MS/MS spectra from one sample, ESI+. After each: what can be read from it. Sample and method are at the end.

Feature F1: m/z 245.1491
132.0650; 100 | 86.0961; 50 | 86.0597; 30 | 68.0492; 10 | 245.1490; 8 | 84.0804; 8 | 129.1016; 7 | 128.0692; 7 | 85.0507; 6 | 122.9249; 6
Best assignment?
[M+H]+ of C11H20N2O4; a weak lead is CC(C)CC(N)C(=O)N1CC(O)CC1C(=O)O or something close to it. Class: Carboxylic acids and derivatives. Estimated probability 0.69. Retention 565 s. Energy setting: 35.
Peak formulas, by exact mass: 245.1490 = C11H21N2O4+ precursor; 132.0650 = C5H10NO3+; 129.1016 = C6H13N2O+; 128.0692 = C6H10NO2+; 86.0961 = C5H12N+; 86.0597 = C4H8NO+; 84.0804 = C5H10N+; 68.0492 = C4H6N+
Ranked candidates for C11H20N2O4 [M+H]+: 0.69 CC(C)CC(N)C(=O)N1CC(O)CC1C(=O)O; 0.13 isoleucyl-hydroxyproline, CCC(C)C(N)C(=O)N1CC(O)CC1C(=O)O; 0.18 something else

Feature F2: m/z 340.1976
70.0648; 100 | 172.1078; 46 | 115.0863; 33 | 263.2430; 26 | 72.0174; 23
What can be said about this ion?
Likely formula C15H25N5O4 ([M+H]+, ion C15H26N5O4+). Class: Polypeptides. A better scan would help confirm this. Estimated probability 0.93. Retention 562 s. Energy setting: 35.
Peak formulas, by exact mass: 172.1078 = C7H14N3O2+; 115.0863 = C5H11N2O+; 70.0648 = C4H8N+
Ranked candidates for C15H25N5O4 [M+H]+: 0.14 CC(NC(=O)C1CCCN1)C(=O)NCC(=O)N1CCCC1C(N)=O (in silico); 0.86 something else

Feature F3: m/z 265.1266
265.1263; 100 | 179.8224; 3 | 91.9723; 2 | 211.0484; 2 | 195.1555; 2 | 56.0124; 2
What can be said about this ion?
Composition C10H18N4NaO3+; not identified further. This ion alone may not settle the call. Retention 562 s. Energy setting: 35.

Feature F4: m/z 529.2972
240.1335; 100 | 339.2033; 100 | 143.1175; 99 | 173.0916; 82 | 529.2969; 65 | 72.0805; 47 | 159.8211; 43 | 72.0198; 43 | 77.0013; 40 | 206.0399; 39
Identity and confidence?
Likely formula C23H40N6O8 ([M+H]+, ion C23H41N6O8+). Estimated probability 0.80. Retention 567 s. Energy setting: 35.
Peak formulas, by exact mass: 529.2969 = C23H41N6O8+ precursor; 339.2033 = C18H29NO5+•; 240.1335 = C11H18N3O3+; 206.0399 = C5H8N3O6+; 173.0916 = C7H13N2O3+; 143.1175 = C7H15N2O+; 72.0805 = C4H10N+

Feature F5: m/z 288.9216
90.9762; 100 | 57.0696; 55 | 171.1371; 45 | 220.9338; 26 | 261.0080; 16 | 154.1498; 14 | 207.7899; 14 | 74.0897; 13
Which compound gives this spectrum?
Not annotated. Retention 565 s. Energy setting: 35.

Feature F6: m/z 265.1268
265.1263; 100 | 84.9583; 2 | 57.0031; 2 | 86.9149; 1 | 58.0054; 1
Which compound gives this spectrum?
Composition C10H18N4NaO3+; not identified further. This ion alone may not settle the call. Retention 565 s. Energy setting: 35.

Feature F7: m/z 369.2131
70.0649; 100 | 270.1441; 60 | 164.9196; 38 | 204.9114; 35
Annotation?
[M+H]+ of C17H28N4O5; a weak lead is Pro-Val-Gly-Pro, CC(C)C(NC(=O)C1CCCN1)C(=O)NCC(=O)N1CCCC1C(=O)O or something close to it. Class: Polypeptides. A better scan would help confirm this. Estimated probability 0.66. Retention 565 s. Energy setting: 35.
Peak formulas, by exact mass: 270.1441 = C12H20N3O4+; 70.0649 = C4H8N+
Ranked candidates for C17H28N4O5 [M+H]+: 0.66 Pro-Val-Gly-Pro, CC(C)C(NC(=O)C1CCCN1)C(=O)NCC(=O)N1CCCC1C(=O)O; 0.34 something else

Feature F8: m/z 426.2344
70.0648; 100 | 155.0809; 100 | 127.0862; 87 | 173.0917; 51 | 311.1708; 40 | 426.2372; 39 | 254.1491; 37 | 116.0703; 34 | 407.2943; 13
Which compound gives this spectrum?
[M+H]+ of C19H31N5O6; a weak lead is CC(C)C(NC(=O)C1CCCN1C(=O)CN)C(=O)NCC(=O)N1CCCC1C(=O)O or something close to it. Estimated probability 0.68. Retention 563 s. Energy setting: 35.
Peak formulas, by exact mass: 426.2372 = C19H32N5O6+ precursor; 311.1708 = C14H23N4O4+; 254.1491 = C12H20N3O3+; 173.0917 = C7H13N2O3+; 155.0809 = C7H11N2O2+; 127.0862 = C6H11N2O+; 116.0703 = C5H10NO2+; 70.0648 = C4H8N+
Ranked candidates for C19H31N5O6 [M+H]+: 0.68 CC(C)C(NC(=O)C1CCCN1C(=O)CN)C(=O)NCC(=O)N1CCCC1C(=O)O; 0.32 something else

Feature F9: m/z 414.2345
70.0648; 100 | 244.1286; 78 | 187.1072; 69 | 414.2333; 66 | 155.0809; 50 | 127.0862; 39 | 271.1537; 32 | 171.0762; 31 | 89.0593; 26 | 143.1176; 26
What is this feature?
[M+H]+ of C18H31N5O6; a weak lead is CC(N)C(=O)NC(C(=O)NCC(=O)N1CCCC1C(=O)NC(C)C(=O)O)C(C)C or something close to it. Class: Polypeptides. A better scan would help confirm this. Estimated probability 0.51. Retention 566 s. Energy setting: 35.
Peak formulas, by exact mass: 414.2333 = C18H32N5O6+ precursor; 244.1286 = C10H18N3O4+; 187.1072 = C8H15N2O3+; 171.0762 = C7H11N2O3+; 155.0809 = C7H11N2O2+; 143.1176 = C7H15N2O+; 127.0862 = C6H11N2O+; 89.0593 = C4H9O2+; 70.0648 = C4H8N+
Ranked candidates for C18H31N5O6 [M+H]+: 0.35 CC(N)C(=O)NC(C(=O)NCC(=O)N1CCCC1C(=O)NC(C)C(=O)O)C(C)C; 0.03 CC(NC(=O)C1CCCN1C(=O)CNC(=O)C(C)NC(=O)C(N)C(C)C)C(=O)O (in silico); 0.62 something else

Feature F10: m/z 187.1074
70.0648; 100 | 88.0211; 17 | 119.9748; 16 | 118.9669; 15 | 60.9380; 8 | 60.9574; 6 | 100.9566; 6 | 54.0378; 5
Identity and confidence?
Likely formula C8H14N2O3 ([M+H]+, ion C8H15N2O3+). A better scan would help confirm this. Estimated probability 0.79. Retention 566 s. Energy setting: 35.
Peak formulas, by exact mass: 70.0648 = C4H8N+
Ranked candidates for C8H14N2O3 [M+H]+: 0.20 Alanyl-proline, CC(N)C(=O)N1CCCC1C(=O)O; 0.06 H-pro-ala-oh, CC(NC(=O)C1CCCN1)C(=O)O; 0.74 something else

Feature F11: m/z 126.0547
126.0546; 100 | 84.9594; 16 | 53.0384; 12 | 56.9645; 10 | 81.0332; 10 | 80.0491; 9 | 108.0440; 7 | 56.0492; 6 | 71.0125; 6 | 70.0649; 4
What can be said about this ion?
Likely formula C6H7NO2 ([M+H]+, ion C6H8NO2+). Estimated probability 0.80. Retention 564 s. Energy setting: 35.
Peak formulas, by exact mass: 126.0546 = C6H8NO2+ precursor; 108.0440 = C6H6NO+; 81.0332 = C5H5O+; 80.0491 = C5H6N+; 71.0125 = C3H3O2+; 70.0649 = C4H8N+; 56.0492 = C3H6N+; 53.0384 = C4H5+
Ranked candidates for C6H7NO2 [M+H]+: 0.09 7-methyl-4H-1,4-oxazepin-5-one, CC1=CC(=O)NC=CO1; 0.06 2-methyl-4H-1,4-oxazepin-5-one, CC1=CNC(=O)C=CO1; 0.04 Cc1occc(=O)c1N (in silico); 0.03 2-methyl-1,4-oxazepin-6-ol, CC1=CN=CC(O)=CO1; 0.03 Cc1c(N)occc1=O (in silico); 0.75 something else

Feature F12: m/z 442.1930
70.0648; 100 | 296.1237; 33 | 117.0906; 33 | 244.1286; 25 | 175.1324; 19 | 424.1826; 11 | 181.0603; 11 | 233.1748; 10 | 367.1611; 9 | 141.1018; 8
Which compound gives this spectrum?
Reads as metal adduct ion. Estimated probability 0.53. Retention 567 s. Energy setting: 35.

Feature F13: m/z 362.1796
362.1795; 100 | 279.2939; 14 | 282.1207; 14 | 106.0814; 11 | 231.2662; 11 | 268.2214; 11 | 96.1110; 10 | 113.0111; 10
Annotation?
Composition C15H25N5NaO4+; not identified further. This ion alone may not settle the call. Retention 563 s. Energy setting: 35.

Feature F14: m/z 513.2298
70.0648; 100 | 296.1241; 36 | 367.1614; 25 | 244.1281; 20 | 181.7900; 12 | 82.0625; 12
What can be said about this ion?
Tentative composition C21H33N6O9+. Estimated probability 0.53. Retention 566 s. Energy setting: 35.
Peak formulas, by exact mass: 296.1241 = C15H20O6+•; 244.1281 = C10H18N3O4+; 70.0648 = C4H8N+

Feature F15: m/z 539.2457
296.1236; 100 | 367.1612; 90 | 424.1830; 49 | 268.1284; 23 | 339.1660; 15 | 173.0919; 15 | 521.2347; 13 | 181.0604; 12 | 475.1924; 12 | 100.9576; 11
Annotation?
Tentative composition C23H35N6O9+. Estimated probability 0.65. Retention 564 s. Energy setting: 35.
Peak formulas, by exact mass: 521.2347 = C23H33N6O8+; 475.1924 = C21H27N6O7+; 367.1612 = C18H25NO7+•; 296.1236 = C13H18N3O5+; 268.1284 = C12H18N3O4+; 181.0604 = C8H9N2O3+; 173.0919 = C7H13N2O3+

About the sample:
Organism: Homo sapiens
Mass spectrometer: Obitrap ID-X Tribrid
Study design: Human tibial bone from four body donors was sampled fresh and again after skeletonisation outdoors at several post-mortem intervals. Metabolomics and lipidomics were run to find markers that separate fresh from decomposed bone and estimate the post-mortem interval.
Run details: material: tibial bone; time: 790 days post-mortem; method: HILIC, positive ESI, metabolomics; clinical group: deceased body donor; decomposition stage: Skeletonised
Data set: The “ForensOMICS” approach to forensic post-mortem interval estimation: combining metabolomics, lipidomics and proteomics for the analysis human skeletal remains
